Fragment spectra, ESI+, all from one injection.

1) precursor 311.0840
[311.0811,100] precursor|[171.1167,63]|[156.0768,72] C6H10N3O2+|[125.0963,43] C8H13O+|[119.0857,61] C9H11+|[109.0651,57] C7H9O+|[108.0447,58] C6H6NO+|[107.0858,75] C8H11+|[105.0702,52] C8H9+|[99.0444,58] C5H7O2+
[95.0859,46] C7H11+|[93.0703,63] C7H9+|[81.0704,48] C6H9+|[71.0497,46] C4H7O+
Interpretation: Likely Sulfadimethoxine, COc1cc(NS(=O)(=O)c2ccc(N)cc2)nc(OC)n1 or a close isomer (C12H14N4O4S, [M+H]+). This scan alone may not settle the call. Retention time: 3.7 min.
Ranked candidates for C12H14N4O4S [M+H]+: Sulfadimethoxine, COc1cc(NS(=O)(=O)c2ccc(N)cc2)nc(OC)n1: 0.35; Sulfadoxine, COc1ncnc(NS(=O)(=O)c2ccc(N)cc2)c1OC: 0.07; sulphamoprine, COc1cc(OC)nc(NS(=O)(=O)c2ccc(N)cc2)n1: 0.05; none of these: 0.53

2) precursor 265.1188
[247.1325,100]|[205.1222,75]|[193.0861,44] C11H13O3+|[159.1166,43] C12H15+|[147.0805,54] C10H11O+|[145.1012,42] C11H13+|[135.0805,49] C9H11O+|[119.0858,54] C9H11+|[111.0443,46] C6H7O2+|[109.0651,46] C7H9O+
[105.0703,61] C8H9+|[99.0444,65] C5H7O2+|[95.0495,70] C6H7O+|[93.0703,58] C7H9+
Interpretation: Ion formula C13H17N2O4+; adduct and structure open. Class: Carboxylic acids and derivatives. This scan alone may not settle the call. Retention time: 3.7 min.

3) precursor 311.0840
[311.0804,100] precursor|[245.1030,11] C12H13N4O2+|[173.0584,8] C9H7N3O+•|[156.0767,61] C6H10N3O2+|[156.0114,38] C6H6NO2S+|[154.0610,7] C6H8N3O2+|[110.0604,7] C6H8NO+|[109.0650,6] C7H9O+|[108.0447,50] C6H6NO+|[107.0859,6] C8H11+
[93.0703,6] C7H9+|[92.0499,21] C6H6N+|[68.0501,8] C4H6N+|[65.0392,6] C5H5+
Interpretation: Likely Sulfadimethoxine, COc1cc(NS(=O)(=O)c2ccc(N)cc2)nc(OC)n1 or a close isomer (C12H14N4O4S, [M+H]+). Retention time: 3.7 min.
Ranked candidates for C12H14N4O4S [M+H]+: Sulfadimethoxine, COc1cc(NS(=O)(=O)c2ccc(N)cc2)nc(OC)n1: 0.37; Sulfadoxine, COc1ncnc(NS(=O)(=O)c2ccc(N)cc2)c1OC: 0.11; sulphamoprine, COc1cc(OC)nc(NS(=O)(=O)c2ccc(N)cc2)n1: 0.04; none of these: 0.48

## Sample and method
Source given for the study: chemicals
MS platform: Q Exactive Plus
This injection: setting: Metal surface; dose: 0.0005 uM; time: 45 min; material: cyclobenzaprine
Project: Swabbing Project Massive Documents data
Accession: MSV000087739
